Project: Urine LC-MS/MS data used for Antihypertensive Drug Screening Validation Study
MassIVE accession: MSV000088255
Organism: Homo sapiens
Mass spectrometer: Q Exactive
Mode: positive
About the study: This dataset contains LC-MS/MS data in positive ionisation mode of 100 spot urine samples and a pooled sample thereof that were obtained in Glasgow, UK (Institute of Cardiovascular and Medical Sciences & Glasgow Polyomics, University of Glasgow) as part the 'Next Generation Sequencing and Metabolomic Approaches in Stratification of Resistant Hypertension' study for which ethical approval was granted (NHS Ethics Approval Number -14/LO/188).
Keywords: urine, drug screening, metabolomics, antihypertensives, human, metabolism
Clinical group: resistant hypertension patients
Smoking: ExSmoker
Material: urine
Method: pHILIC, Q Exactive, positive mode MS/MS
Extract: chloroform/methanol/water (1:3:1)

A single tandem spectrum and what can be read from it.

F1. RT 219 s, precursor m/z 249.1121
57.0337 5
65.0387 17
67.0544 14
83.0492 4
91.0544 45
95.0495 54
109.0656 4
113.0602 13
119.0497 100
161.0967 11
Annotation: Small ions: 113.0602 C6H9O2+, 95.0495 C6H7O+, 91.0544 C7H7+, 67.0544 C5H7+, 65.0387 C5H5+, 57.0337 C3H5O+.
